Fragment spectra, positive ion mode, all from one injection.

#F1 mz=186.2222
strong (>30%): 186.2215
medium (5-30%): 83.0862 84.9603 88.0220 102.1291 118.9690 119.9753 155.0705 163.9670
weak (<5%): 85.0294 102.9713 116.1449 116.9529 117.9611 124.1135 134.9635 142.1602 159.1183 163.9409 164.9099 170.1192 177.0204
Ion formula probably C12H28N+. A better scan would help confirm this. RT = 7.3 min

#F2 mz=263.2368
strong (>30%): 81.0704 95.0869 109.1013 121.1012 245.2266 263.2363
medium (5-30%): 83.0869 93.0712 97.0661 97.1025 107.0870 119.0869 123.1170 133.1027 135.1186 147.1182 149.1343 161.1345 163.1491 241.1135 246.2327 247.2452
The ion is C18H31O+. Likely class: Fatty Acyls. (p = 1.00). RT = 7.3 min.
Annotated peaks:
  m/z 81.0704 C6H9+
  m/z 83.0869 C6H11+
  m/z 93.0712 C7H9+
  m/z 95.0869 C7H11+
  m/z 97.0661 C6H9O+
  m/z 97.1025 C7H13+
  m/z 107.0870 C8H11+
  m/z 109.1013 C8H13+
  m/z 119.0869 C9H11+
  m/z 121.1012 C9H13+
  m/z 123.1170 C9H15+
  m/z 133.1027 C10H13+
  m/z 147.1182 C11H15+
  m/z 163.1491 C12H19+
  m/z 245.2266 C18H29+ loss of H2O
  m/z 263.2363 precursor

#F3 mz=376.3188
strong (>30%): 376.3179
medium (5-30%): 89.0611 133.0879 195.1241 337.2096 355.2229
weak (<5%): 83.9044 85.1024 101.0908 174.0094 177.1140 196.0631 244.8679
Small ions: 89.0611 C4H9O2+, 85.1024 C6H13+. Possible markers: 89.0611 (polyethylene glycol unit). RT = 7.3 min

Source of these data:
Instrument: Q Exactive
Preparation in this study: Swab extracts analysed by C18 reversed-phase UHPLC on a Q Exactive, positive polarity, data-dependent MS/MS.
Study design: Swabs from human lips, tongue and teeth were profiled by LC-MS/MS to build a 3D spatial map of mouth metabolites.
Method: C18 RP-UHPLC, Q Exactive, positive mode
Run type: standard
Title: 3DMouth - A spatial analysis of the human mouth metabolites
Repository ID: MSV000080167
